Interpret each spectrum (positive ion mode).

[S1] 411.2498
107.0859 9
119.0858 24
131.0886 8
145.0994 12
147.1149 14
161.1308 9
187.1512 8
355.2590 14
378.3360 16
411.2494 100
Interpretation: Ion formula probably C24H36NaO4+. Estimated probability 0.53. Elutes at 5.8 min.
Peak assignments: 107.0859: C8H11+ | 119.0858: C9H11+ | 355.2590: C22H36NaO2+ | 411.2494: C24H36NaO4+ (precursor)

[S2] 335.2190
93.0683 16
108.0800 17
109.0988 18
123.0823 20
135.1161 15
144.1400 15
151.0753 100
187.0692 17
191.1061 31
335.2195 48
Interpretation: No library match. Formula: undetermined. Low-mass fragments fit 135.1161 C10H15+. Elutes at 5.9 min.

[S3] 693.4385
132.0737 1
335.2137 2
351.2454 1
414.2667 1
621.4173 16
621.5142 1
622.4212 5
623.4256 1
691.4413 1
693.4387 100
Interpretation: Ion formula probably C33H66NaO13+. Another ion of the same compound would help confirm this. Estimated probability 0.75. Elutes at 5.9 min.

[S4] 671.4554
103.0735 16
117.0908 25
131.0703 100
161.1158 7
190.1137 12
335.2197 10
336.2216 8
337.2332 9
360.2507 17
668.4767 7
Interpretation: Ion formula probably C33H67O13+. This scan alone may not settle the call. Estimated probability 0.75. Elutes at 5.9 min.
Chance of each structure for C33H66O13 [M+H]+: CC(O)COC(C)COC(C)COC(C)COC(C)COC(C)COC(C)COC(C)COC(C)COC(C)COCCC(=O)O 0.25 | something else 0.75
Peak assignments: 117.0908: C6H13O2+ | 131.0703: C6H11O3+ | 161.1158: C8H17O3+ | 335.2197: C20H31O4+

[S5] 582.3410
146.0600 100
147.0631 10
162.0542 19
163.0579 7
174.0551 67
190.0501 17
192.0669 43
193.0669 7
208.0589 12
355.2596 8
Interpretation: Ion formula probably C34H48NO7+. This scan alone may not settle the call. Estimated probability 0.71. Elutes at 5.9 min.
Peak assignments: 146.0600: C9H8NO+ | 162.0542: C9H8NO2+ | 174.0551: C10H8NO2+ | 190.0501: C10H8NO3+ | 208.0589: C10H10NO4+ | 355.2596: C24H35O2+

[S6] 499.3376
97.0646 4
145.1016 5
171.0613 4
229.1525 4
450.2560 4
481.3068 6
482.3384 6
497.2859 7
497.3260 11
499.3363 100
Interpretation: Ion formula probably C29H48NaO5+. This scan alone may not settle the call. Elutes at 6.0 min.

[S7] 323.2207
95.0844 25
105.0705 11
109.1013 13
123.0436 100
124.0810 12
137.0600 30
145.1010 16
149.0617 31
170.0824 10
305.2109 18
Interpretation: Ion C19H31O4+, likely [M+H]+ of C19H30O4; structure open. Estimated probability 0.73. Elutes at 6.0 min.
Peak assignments: 95.0844: C7H11+ | 105.0705: C8H9+ | 109.1013: C8H13+ | 123.0436: C7H7O2+ | 137.0600: C8H9O2+ | 145.1010: C11H13+ | 305.2109: C19H29O3+

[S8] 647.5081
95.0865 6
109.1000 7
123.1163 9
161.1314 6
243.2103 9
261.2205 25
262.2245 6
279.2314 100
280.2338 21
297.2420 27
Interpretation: Ion formula probably C36H71O9+. Estimated probability 0.57. Elutes at 6.1 min.
Peak assignments: 95.0865: C7H11+ | 109.1000: C8H13+ | 123.1163: C9H15+ | 161.1314: C12H17+ | 243.2103: C18H27+ | 261.2205: C18H29O+ | 279.2314: C18H31O2+ | 297.2420: C18H33O3+

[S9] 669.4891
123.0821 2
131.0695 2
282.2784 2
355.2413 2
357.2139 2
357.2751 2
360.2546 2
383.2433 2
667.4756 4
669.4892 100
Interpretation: Ion formula probably C36H70NaO9+. Another ion of the same compound would help confirm this. Elutes at 6.1 min.

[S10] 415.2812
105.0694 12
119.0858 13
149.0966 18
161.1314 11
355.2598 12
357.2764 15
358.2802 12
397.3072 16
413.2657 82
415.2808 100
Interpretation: Ion formula probably C24H40NaO4+. Class: Steroids and steroid derivatives. Estimated probability 0.80. Elutes at 6.1 min.
Peak assignments: 105.0694: C8H9+ | 119.0858: C9H11+ | 149.0966: C10H13O+ | 161.1314: C12H17+ | 355.2598: C22H36NaO2+ | 415.2808: C24H40NaO4+ (precursor)

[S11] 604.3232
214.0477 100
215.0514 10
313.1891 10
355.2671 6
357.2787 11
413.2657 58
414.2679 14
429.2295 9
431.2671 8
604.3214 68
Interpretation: Ion C34H47NNaO7+, likely [M+Na]+ of C34H47NO7; structure open. Another ion of the same compound would help confirm this. Estimated probability 0.84. Elutes at 6.2 min.
Peak assignments: 357.2787: C24H37O2+ | 429.2295: C25H33O6+ | 604.3214: C34H47NNaO7+ (precursor)

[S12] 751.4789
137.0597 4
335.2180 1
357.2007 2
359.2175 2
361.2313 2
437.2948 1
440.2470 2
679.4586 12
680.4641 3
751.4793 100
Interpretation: Ion formula probably C36H72NaO14+. Another ion of the same compound would help confirm this. Estimated probability 0.76. Elutes at 6.2 min.
Peak assignments: 137.0597: C8H9O2+ | 751.4793: C36H72NaO14+ (precursor)

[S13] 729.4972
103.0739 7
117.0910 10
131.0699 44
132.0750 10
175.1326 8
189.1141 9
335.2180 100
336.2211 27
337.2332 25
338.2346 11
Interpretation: Ion formula probably C36H73O14+. This scan alone may not settle the call. Much of the strong signal is not assigned to this ion. Elutes at 6.2 min.

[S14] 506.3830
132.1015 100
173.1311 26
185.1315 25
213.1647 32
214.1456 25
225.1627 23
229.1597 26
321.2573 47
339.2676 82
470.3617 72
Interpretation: Likely leucinodeoxycholic acid, CC(C)CC(NC(=O)CCC(C)C1CCC2C3CCC4CC(O)CCC4(C)C3CC(O)C12C)C(=O)O or a close isomer (C30H51NO5, [M+H]+). Class: Steroids and steroid derivatives. Estimated probability 0.74. Elutes at 6.3 min.
Chance of each structure for C30H51NO5 [M+H]+: leucinodeoxycholic acid, CC(C)CC(NC(=O)CCC(C)C1CCC2C3CCC4CC(O)CCC4(C)C3CC(O)C12C)C(=O)O 0.74 | Ile-DCA, CCC(C)C(NC(=O)CCC(C)C1CCC2C3CCC4CC(O)CCC4(C)C3CC(O)C12C)C(=O)O 0.03 | something else 0.23
Peak assignments: 132.1015: C6H14NO2+ | 173.1311: C13H17+ | 185.1315: C14H17+ | 213.1647: C16H21+ | 225.1627: C17H21+ | 229.1597: C16H21O+ | 470.3617: C30H48NO3+

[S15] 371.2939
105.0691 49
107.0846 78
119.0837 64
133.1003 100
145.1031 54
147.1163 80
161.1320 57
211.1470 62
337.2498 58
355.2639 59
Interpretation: Ion C25H39O2+, likely [M+H-2H2O]+ of C25H42O4; structure open. Estimated probability 0.72. Elutes at 6.3 min.
Chance of each structure: COC(=O)CCC(C)C1CCC2C3CCC4C=CCCC4(C)C3CC(O)C12C as [M+H-H2O]+ 0.05 | COC(=O)CCC(C)C1CCC2C3CCC4CC(O)CCC4(C)C3C(O)CC12C as [M+H-2H2O]+ 0.05 | CC(CCC(=O)O)C1CCC2C3C(O)C(C)C4CC(O)CCC4(C)C3CCC12C as [M+H-2H2O]+ 0.04 | COC1CC2C(CCC3CC(O)CCC32C)C2CCC(C(C)CCC(=O)O)C12C as [M+H-2H2O]+ 0.04 | something else 0.82
Peak assignments: 105.0691: C8H9+ | 107.0846: C8H11+ | 133.1003: C10H13+ | 147.1163: C11H15+ | 161.1320: C12H17+ | 211.1470: C16H19+ | 337.2498: C24H33O+ | 355.2639: C24H35O2+

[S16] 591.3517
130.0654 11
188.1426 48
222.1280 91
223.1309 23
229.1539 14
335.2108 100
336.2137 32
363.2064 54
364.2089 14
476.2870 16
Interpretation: Ion formula probably C34H47N4O5+. Estimated probability 0.63. Elutes at 6.3 min.
Peak assignments: 130.0654: C9H8N+ | 188.1426: C13H18N+ | 222.1280: C16H16N+ | 229.1539: C11H21N2O3+ | 335.2108: C22H27N2O+ | 363.2064: C23H27N2O2+ | 476.2870: C29H38N3O3+

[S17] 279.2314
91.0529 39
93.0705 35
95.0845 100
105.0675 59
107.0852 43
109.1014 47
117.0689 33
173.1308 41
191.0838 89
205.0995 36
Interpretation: Composition C18H31O2+; not identified further. Much of the strong signal is not assigned to this ion. Elutes at 6.6 min.

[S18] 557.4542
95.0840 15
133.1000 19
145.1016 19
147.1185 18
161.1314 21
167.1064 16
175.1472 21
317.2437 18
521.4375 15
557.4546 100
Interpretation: Ion formula probably C36H61O4+. Estimated probability 0.82. Elutes at 6.6 min.
Chance of each structure for C36H60O4 [M+H]+: CCC=CCC=CCC=CCC=CCC=CCCCC(=O)OC(CCCCCCCCCCCCC)CC(=O)O 0.14 | CCC=CCC=CCC=CCC=CCC=CCCCCCC(=O)OC(CCCCCCCCCCC)CC(=O)O 0.12 | CCC=CCC=CCC=CCC=CC(CCCCCCCC(=O)O)OC(=O)CCCCCCCC=CCCCC 0.05 | something else 0.69
Peak assignments: 95.0840: C7H11+ | 133.1000: C10H13+ | 145.1016: C11H13+ | 161.1314: C12H17+ | 167.1064: C10H15O2+ | 175.1472: C13H19+ | 521.4375: C36H57O2+ | 557.4546: C36H61O4+ (precursor)

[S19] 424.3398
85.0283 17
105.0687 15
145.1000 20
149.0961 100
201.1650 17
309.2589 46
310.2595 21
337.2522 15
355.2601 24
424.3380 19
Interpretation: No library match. Ranked ion formulas (unconfirmed): C25H46NO4+ (59% of fragment height). Low-mass fragments fit 85.0283 C4H5O2+. Elutes at 6.6 min.

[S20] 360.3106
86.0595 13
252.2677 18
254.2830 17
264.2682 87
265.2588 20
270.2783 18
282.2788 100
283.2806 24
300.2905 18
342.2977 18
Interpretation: A weak lead: Cer 20:0;O3, C20H41NO4, [M+H]+. Estimated probability 0.65. Elutes at 6.7 min.
Peak assignments: 86.0595: C4H8NO+ | 252.2677: C17H34N+ | 254.2830: C17H36N+ | 264.2682: C18H34N+ | 270.2783: C17H36NO+ | 282.2788: C18H36NO+ | 300.2905: C18H38NO2+ | 342.2977: C20H40NO3+

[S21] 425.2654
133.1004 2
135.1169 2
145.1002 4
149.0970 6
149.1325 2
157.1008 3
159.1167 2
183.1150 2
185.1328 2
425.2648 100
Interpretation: Ion formula probably C25H38NaO4+. Another ion of the same compound would help confirm this. Estimated probability 0.89. Elutes at 6.8 min.
Peak assignments: 133.1004: C10H13+ | 135.1169: C10H15+ | 145.1002: C11H13+ | 149.0970: C10H13O+ | 149.1325: C11H17+ | 157.1008: C12H13+ | 159.1167: C12H15+ | 185.1328: C14H17+ | 425.2648: C25H38NaO4+ (precursor)

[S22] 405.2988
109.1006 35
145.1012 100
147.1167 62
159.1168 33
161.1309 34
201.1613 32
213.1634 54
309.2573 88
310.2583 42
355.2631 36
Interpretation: Tentatively methyl (3alpha)-3-hydroxy-12-oxocholan-24-oate, COC(=O)CCC(C)C1CCC2C3CCC4CC(O)CCC4(C)C3CC(=O)C12C (C25H40O4, [M+H]+). Estimated probability 0.57. Elutes at 6.9 min.
Chance of each structure for C25H40O4 [M+H]+: methyl (3alpha)-3-hydroxy-12-oxocholan-24-oate, COC(=O)CCC(C)C1CCC2C3CCC4CC(O)CCC4(C)C3CC(=O)C12C 0.57 | 7b-Hydroxy-3-oxo-5b-cholan-24-oate, COC(=O)CCC(C)C1CCC2C3C(O)CC4CC(=O)CCC4(C)C3CCC12C 0.07 | COC(=O)CCC(C)C1CCC2C3CCC4CCCCC4(C)C3C(O)C(=O)C12C 0.07 | COC1CCC2(C)C(CCC3C2CC(=O)C2(C)C(C(C)CCC(=O)O)CCC32)C1 0.03 | something else 0.26
Peak assignments: 109.1006: C8H13+ | 145.1012: C11H13+ | 147.1167: C11H15+ | 159.1168: C12H15+ | 161.1309: C12H17+ | 213.1634: C16H21+ | 309.2573: C23H33+ | 355.2631: C24H35O2+

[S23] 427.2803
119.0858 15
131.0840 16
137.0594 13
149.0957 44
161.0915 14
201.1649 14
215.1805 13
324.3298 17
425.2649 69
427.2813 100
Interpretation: Composition C25H40NaO4+; not identified further. Another ion of the same compound would help confirm this. Elutes at 6.9 min.

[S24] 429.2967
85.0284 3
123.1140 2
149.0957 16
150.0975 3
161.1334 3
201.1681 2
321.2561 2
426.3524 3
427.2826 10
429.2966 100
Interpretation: Ion formula probably C27H41O4+. This scan alone may not settle the call. Elutes at 7.0 min.

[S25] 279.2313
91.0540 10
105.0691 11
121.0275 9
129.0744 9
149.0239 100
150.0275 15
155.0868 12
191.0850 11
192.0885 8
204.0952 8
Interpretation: Ion formula probably C18H31O2+. Much of the strong signal is not assigned to this ion. Elutes at 7.1 min.

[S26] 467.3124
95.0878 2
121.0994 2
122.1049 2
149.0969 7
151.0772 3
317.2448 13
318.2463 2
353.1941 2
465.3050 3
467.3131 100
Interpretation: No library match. Formula: undetermined. Low-mass fragments fit 149.0969 C10H13O+. Elutes at 7.2 min.

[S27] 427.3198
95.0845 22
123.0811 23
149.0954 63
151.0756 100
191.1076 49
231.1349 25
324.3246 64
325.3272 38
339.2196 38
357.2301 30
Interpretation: Ion formula probably C28H43O3+. Elutes at 7.2 min.

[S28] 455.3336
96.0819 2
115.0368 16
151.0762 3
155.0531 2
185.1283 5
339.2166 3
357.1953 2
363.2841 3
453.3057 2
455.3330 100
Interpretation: Ion formula probably C24H48NaO6+. Elutes at 7.2 min.

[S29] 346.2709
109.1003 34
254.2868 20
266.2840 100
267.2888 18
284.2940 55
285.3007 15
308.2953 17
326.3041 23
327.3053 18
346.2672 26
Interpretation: Ion formula probably C20H37NNaO2+. This scan alone may not settle the call. Much of the strong signal is not assigned to this ion. Elutes at 7.3 min.

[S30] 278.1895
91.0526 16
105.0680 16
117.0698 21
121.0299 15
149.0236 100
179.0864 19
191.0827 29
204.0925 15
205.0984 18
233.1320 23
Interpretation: Composition C20H24N+; not identified further. Much of the strong signal is not assigned to this ion. Elutes at 7.4 min.

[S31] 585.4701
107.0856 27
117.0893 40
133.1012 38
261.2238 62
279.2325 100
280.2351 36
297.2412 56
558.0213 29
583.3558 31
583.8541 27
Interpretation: Ion formula probably C34H65O7+. Elutes at 7.4 min.

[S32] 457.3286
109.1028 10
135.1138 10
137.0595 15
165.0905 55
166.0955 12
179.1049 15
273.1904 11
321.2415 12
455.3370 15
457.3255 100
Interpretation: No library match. Formula: undetermined. Elutes at 7.5 min.

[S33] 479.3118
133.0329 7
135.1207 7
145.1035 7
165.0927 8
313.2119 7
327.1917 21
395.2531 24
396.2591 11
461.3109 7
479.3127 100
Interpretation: Ion formula probably C29H44NaO4+. This scan alone may not settle the call. Elutes at 7.6 min.

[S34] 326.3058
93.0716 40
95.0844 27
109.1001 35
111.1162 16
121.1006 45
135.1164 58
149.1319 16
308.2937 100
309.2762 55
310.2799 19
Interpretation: A weak lead: NAE 18:1, C20H39NO2, [M+H]+. Estimated probability 0.59. Elutes at 7.7 min.
Peak assignments: 95.0844: C7H11+ | 109.1001: C8H13+ | 111.1162: C8H15+ | 121.1006: C9H13+ | 135.1164: C10H15+ | 149.1319: C11H17+ | 308.2937: C20H38NO+ | 309.2762: C20H37O2+

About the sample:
Organism: Mus musculus
MS platform: maXis
Sample metadata: method: C18 reverse phase, positive ESI LC-MS/MS; material: feces; time: day after treatment: d17; treatment: drinking water only (control); treatment stage: Post-treatment
Tags: Metabolomics
